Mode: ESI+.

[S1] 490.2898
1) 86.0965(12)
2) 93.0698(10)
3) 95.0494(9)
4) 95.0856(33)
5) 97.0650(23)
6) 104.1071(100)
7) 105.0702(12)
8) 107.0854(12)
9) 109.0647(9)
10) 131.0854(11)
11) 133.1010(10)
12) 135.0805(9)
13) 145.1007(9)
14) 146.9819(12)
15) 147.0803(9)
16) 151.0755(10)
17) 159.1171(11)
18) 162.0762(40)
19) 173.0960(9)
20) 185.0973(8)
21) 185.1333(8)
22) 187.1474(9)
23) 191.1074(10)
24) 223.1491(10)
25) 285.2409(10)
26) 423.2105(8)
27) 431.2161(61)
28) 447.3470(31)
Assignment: Low-mass fragments fit 162.0762 C6H12NO4+, 159.1171 C12H15+, 151.0755 C9H11O2+, 135.0805 C9H11O+, 133.1010 C10H13+, 131.0854 C10H11+, 109.0647 C7H9O+, 107.0854 C8H11+, 105.0702 C8H9+, 104.1071 C5H14NO+, 97.0650 C6H9O+, 95.0856 C7H11+, 95.0494 C6H7O+, 93.0698 C7H9+, 86.0965 C5H12N+. Commonly read as 104.1071 (choline), though other structures fit. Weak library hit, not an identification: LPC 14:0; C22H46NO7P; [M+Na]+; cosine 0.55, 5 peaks. Eluted at 9.7 min.

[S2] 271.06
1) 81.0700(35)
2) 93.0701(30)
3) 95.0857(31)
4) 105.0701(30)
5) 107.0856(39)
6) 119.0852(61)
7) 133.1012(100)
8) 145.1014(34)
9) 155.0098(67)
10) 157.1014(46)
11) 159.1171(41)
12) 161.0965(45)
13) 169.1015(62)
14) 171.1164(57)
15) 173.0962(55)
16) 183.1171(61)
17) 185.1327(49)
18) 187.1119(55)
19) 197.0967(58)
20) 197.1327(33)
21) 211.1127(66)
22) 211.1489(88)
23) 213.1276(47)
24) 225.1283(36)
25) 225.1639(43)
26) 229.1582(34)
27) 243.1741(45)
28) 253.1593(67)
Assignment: Unassigned. Eluted at 9.9 min.

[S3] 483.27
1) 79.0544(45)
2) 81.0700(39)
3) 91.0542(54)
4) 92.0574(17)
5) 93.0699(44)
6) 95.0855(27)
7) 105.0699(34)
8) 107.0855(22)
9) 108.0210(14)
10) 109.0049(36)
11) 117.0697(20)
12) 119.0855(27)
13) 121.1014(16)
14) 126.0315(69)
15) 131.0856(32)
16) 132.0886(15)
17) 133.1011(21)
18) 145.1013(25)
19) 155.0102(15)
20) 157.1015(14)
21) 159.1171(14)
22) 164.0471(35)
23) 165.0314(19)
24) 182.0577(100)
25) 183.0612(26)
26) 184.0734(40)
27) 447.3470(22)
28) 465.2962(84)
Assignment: Low-mass fragments fit 159.1171 C12H15+, 133.1011 C10H13+, 131.0856 C10H11+, 121.1014 C9H13+, 119.0855 C9H11+, 117.0697 C9H9+, 107.0855 C8H11+, 105.0699 C8H9+, 95.0855 C7H11+, 93.0699 C7H9+, 91.0542 C7H7+, 81.0700 C6H9+, 79.0544 C6H7+. Commonly read as 91.0542 (benzyl or tropylium), though other structures fit. Eluted at 9.8 min.

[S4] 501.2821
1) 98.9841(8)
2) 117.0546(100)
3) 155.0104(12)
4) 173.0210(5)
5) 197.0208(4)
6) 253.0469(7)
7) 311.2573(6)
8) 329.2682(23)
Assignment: Low-mass fragments fit 117.0546 C5H9O3+. Eluted at 9.8 min.

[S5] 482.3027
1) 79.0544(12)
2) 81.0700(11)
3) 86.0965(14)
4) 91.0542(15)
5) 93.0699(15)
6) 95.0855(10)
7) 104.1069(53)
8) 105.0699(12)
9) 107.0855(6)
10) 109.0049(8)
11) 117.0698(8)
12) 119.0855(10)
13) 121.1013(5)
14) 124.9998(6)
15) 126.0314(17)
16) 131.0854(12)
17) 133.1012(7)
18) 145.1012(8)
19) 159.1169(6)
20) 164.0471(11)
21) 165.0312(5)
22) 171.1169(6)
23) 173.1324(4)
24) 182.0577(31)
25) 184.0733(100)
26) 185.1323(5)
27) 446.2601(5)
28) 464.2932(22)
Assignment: Low-mass fragments fit 171.1169 C13H15+, 159.1169 C12H15+, 133.1012 C10H13+, 131.0854 C10H11+, 119.0855 C9H11+, 117.0698 C9H9+, 107.0855 C8H11+, 105.0699 C8H9+, 104.1069 C5H14NO+, 95.0855 C7H11+, 93.0699 C7H9+, 91.0542 C7H7+, 86.0965 C5H12N+, 81.0700 C6H9+, 79.0544 C6H7+. Commonly read as 104.1069 (choline), 91.0542 (benzyl or tropylium), though other structures fit. Eluted at 9.9 min.

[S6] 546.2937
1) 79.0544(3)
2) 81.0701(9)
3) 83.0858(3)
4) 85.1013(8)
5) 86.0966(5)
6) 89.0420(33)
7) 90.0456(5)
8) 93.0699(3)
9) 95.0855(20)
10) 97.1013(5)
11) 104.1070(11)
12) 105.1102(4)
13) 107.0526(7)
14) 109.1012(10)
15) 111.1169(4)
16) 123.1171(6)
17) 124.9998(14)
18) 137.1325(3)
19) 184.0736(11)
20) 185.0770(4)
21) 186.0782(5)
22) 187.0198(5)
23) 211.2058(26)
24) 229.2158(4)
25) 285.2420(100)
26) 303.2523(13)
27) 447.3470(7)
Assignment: Low-mass fragments fit 123.1171 C9H15+, 109.1012 C8H13+, 104.1070 C5H14NO+, 97.1013 C7H13+, 95.0855 C7H11+, 85.1013 C6H13+, 81.0701 C6H9+. Eluted at 9.8 min.

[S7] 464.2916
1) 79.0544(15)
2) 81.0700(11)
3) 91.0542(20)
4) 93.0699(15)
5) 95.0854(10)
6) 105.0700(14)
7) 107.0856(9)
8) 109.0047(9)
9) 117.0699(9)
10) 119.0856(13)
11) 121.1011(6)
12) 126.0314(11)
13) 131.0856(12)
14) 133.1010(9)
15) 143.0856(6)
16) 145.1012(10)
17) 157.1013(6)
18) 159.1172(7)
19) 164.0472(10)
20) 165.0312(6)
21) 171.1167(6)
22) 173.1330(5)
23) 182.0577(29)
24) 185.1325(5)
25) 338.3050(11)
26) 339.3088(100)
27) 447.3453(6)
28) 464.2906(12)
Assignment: Low-mass fragments fit 171.1167 C13H15+, 159.1172 C12H15+, 143.0856 C11H11+, 133.1010 C10H13+, 131.0856 C10H11+, 121.1011 C9H13+, 119.0856 C9H11+, 117.0699 C9H9+, 107.0856 C8H11+, 105.0700 C8H9+, 95.0854 C7H11+, 93.0699 C7H9+, 91.0542 C7H7+, 81.0700 C6H9+, 79.0544 C6H7+. Commonly read as 91.0542 (benzyl or tropylium), though other structures fit. Eluted at 9.8 min.

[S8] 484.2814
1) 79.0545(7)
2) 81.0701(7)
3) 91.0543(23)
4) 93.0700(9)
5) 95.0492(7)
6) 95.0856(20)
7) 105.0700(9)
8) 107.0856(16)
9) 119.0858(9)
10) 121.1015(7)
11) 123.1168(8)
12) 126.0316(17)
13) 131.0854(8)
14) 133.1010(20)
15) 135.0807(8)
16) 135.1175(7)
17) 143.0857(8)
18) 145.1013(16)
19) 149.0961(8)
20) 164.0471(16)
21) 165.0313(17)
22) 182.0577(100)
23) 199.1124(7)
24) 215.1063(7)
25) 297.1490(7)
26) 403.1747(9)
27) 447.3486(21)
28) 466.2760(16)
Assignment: Low-mass fragments fit 149.0961 C10H13O+, 143.0857 C11H11+, 135.0807 C9H11O+, 133.1010 C10H13+, 131.0854 C10H11+, 123.1168 C9H15+, 121.1015 C9H13+, 119.0858 C9H11+, 107.0856 C8H11+, 105.0700 C8H9+, 95.0856 C7H11+, 95.0492 C6H7O+, 93.0700 C7H9+, 91.0543 C7H7+, 81.0701 C6H9+, 79.0545 C6H7+. Commonly read as 91.0543 (benzyl or tropylium), though other structures fit. Eluted at 9.7 min.

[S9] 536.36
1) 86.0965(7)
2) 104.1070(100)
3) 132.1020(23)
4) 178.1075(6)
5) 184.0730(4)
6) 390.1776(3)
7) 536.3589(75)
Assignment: Low-mass fragments fit 132.1020 C6H14NO2+, 104.1070 C5H14NO+, 86.0965 C5H12N+. Commonly read as 104.1070 (choline), though other structures fit. Eluted at 9.9 min.

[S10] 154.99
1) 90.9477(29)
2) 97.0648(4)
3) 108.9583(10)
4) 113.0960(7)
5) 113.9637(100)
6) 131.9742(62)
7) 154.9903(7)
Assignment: Likely iron adduct ion: FeC4H7N2O+. Eluted at 9.7 min.

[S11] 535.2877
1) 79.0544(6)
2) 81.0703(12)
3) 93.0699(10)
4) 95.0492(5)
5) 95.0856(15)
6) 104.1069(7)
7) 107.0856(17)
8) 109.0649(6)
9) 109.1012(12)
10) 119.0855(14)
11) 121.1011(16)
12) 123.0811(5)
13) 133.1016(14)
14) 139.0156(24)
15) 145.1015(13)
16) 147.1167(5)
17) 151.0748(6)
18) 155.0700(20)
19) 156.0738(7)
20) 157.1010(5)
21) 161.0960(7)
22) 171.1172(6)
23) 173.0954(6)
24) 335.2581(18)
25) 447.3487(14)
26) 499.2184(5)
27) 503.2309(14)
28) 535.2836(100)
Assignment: Low-mass fragments fit 171.1172 C13H15+, 155.0700 C8H11O3+, 147.1167 C11H15+, 133.1016 C10H13+, 123.0811 C8H11O+, 121.1011 C9H13+, 119.0855 C9H11+, 109.1012 C8H13+, 109.0649 C7H9O+, 107.0856 C8H11+, 104.1069 C5H14NO+, 95.0856 C7H11+, 95.0492 C6H7O+, 93.0699 C7H9+, 81.0703 C6H9+, 79.0544 C6H7+. Commonly read as 104.1069 (choline), though other structures fit. Eluted at 9.8 min.

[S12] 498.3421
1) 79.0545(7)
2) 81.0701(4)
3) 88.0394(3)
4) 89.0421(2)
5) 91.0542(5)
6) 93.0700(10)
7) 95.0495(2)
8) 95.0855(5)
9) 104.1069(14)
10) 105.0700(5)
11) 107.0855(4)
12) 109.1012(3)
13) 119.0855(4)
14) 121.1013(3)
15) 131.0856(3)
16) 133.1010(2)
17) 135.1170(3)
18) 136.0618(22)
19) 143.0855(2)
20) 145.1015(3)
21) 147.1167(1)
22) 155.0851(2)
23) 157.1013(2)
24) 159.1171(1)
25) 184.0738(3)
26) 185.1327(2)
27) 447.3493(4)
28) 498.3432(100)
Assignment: Low-mass fragments fit 159.1171 C12H15+, 155.0851 C12H11+, 147.1167 C11H15+, 143.0855 C11H11+, 136.0618 C5H6N5+, 135.1170 C10H15+, 133.1010 C10H13+, 131.0856 C10H11+, 121.1013 C9H13+, 119.0855 C9H11+, 109.1012 C8H13+, 107.0855 C8H11+, 105.0700 C8H9+, 104.1069 C5H14NO+, 95.0855 C7H11+, 95.0495 C6H7O+, 93.0700 C7H9+, 91.0542 C7H7+, 88.0394 C3H6NO2+, 81.0701 C6H9+, 79.0545 C6H7+. Commonly read as 136.0618 (protonated adenine), 104.1069 (choline), 91.0542 (benzyl or tropylium), though other structures fit. Eluted at 9.8 min.

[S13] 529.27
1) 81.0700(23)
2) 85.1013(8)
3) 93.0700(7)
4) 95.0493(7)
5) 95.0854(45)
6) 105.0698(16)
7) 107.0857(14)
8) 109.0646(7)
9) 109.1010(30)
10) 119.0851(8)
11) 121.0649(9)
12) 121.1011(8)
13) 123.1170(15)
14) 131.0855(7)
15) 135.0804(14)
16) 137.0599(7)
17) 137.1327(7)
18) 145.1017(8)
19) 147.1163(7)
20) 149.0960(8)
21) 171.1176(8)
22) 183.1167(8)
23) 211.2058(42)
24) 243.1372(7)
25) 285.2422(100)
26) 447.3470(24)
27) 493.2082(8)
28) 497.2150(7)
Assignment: Low-mass fragments fit 149.0960 C10H13O+, 147.1163 C11H15+, 137.1327 C10H17+, 137.0599 C8H9O2+, 135.0804 C9H11O+, 131.0855 C10H11+, 123.1170 C9H15+, 121.1011 C9H13+, 121.0649 C8H9O+, 119.0851 C9H11+, 109.1010 C8H13+, 109.0646 C7H9O+, 107.0857 C8H11+, 105.0698 C8H9+, 95.0854 C7H11+, 95.0493 C6H7O+, 93.0700 C7H9+, 85.1013 C6H13+, 81.0700 C6H9+. Eluted at 9.8 min.

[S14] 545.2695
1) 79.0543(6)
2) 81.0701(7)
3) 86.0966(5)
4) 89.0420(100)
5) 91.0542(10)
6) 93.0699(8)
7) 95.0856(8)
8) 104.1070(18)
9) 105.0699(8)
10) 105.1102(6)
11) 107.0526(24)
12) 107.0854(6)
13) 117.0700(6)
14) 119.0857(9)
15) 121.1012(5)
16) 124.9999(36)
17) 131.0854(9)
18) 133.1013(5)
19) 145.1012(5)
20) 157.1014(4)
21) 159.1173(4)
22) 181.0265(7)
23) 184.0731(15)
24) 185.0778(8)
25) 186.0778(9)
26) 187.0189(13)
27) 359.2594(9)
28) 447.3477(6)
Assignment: Low-mass fragments fit 131.0854 C10H11+, 121.1012 C9H13+, 119.0857 C9H11+, 117.0700 C9H9+, 107.0854 C8H11+, 105.0699 C8H9+, 104.1070 C5H14NO+, 95.0856 C7H11+, 93.0699 C7H9+, 91.0542 C7H7+, 86.0966 C5H12N+, 81.0701 C6H9+, 79.0543 C6H7+. Commonly read as 104.1070 (choline), though other structures fit. Eluted at 9.8 min.

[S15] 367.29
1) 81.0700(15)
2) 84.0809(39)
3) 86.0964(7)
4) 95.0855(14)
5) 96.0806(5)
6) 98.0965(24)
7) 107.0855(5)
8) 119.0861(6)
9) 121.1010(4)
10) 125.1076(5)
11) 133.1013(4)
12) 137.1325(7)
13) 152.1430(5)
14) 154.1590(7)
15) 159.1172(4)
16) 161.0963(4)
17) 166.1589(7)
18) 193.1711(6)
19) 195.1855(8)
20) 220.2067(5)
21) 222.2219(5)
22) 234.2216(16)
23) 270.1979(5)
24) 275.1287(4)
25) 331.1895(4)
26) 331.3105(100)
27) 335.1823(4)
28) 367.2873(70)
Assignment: Low-mass fragments fit 166.1589 C11H20N+, 154.1590 C10H20N+, 152.1430 C10H18N+, 137.1325 C10H17+, 125.1076 C7H13N2+, 119.0861 C9H11+, 98.0965 C6H12N+, 96.0806 C6H10N+, 95.0855 C7H11+, 86.0964 C5H12N+, 84.0809 C5H10N+, 81.0700 C6H9+. Commonly read as 84.0809 (lysine or pipecolate immonium), though other structures fit. Eluted at 9.8 min.

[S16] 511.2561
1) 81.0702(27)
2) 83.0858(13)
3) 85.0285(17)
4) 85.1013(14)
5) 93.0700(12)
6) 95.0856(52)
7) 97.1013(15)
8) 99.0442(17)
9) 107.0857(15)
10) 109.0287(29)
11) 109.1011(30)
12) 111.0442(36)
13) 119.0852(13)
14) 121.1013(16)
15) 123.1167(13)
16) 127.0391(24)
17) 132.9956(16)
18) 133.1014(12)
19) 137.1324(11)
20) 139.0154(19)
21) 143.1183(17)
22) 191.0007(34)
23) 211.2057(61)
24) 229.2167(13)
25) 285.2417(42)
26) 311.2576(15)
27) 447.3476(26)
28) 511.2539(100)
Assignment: Low-mass fragments fit 143.1183 C7H15N2O+, 137.1324 C10H17+, 133.1014 C10H13+, 127.0391 C6H7O3+, 123.1167 C9H15+, 121.1013 C9H13+, 119.0852 C9H11+, 111.0442 C6H7O2+, 109.1011 C8H13+, 109.0287 C6H5O2+, 107.0857 C8H11+, 99.0442 C5H7O2+, 97.1013 C7H13+, 95.0856 C7H11+, 93.0700 C7H9+, 85.1013 C6H13+, 85.0285 C4H5O2+, 83.0858 C6H11+, 81.0702 C6H9+. Eluted at 9.8 min.

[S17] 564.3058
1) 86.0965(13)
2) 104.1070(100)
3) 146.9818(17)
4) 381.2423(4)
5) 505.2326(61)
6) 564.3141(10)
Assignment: Low-mass fragments fit 104.1070 C5H14NO+, 86.0965 C5H12N+. Commonly read as 104.1070 (choline), though other structures fit. Eluted at 9.8 min.

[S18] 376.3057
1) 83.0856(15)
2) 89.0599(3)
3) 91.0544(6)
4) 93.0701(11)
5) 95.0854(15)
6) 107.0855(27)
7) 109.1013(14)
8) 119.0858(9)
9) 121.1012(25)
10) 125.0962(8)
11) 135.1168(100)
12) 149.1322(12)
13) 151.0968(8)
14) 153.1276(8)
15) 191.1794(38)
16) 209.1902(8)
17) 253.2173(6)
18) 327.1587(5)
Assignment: Low-mass fragments fit 153.1276 C10H17O+, 151.0968 C6H15O4+, 149.1322 C11H17+, 135.1168 C10H15+, 125.0962 C8H13O+, 121.1012 C9H13+, 119.0858 C9H11+, 109.1013 C8H13+, 107.0855 C8H11+, 95.0854 C7H11+, 93.0701 C7H9+, 91.0544 C7H7+, 83.0856 C6H11+. Eluted at 9.7 min.

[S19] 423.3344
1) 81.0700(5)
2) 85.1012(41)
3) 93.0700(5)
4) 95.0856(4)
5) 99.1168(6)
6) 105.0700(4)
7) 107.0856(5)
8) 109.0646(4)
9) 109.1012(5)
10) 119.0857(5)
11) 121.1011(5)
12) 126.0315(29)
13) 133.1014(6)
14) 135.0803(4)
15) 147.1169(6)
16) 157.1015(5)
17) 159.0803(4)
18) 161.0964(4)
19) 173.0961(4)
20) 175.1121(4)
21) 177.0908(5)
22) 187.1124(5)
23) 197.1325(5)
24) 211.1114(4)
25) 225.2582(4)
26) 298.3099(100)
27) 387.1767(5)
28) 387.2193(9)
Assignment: Low-mass fragments fit 147.1169 C11H15+, 133.1014 C10H13+, 119.0857 C9H11+, 109.1012 C8H13+, 99.1168 C7H15+, 85.1012 C6H13+. Eluted at 9.8 min.

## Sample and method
Source given for the study: environmental samples
Instrument: Q Exactive
Study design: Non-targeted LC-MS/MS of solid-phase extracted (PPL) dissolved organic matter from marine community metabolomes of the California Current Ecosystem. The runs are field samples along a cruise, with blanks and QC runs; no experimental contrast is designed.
Sample: material: seawater dissolved organic matter; extract: PPL solid-phase extraction, methanol elution; latitude and longitude as deposited: 34.85 N, 121.42 W; method: C18 reverse phase, positive ESI, Q Exactive
Title: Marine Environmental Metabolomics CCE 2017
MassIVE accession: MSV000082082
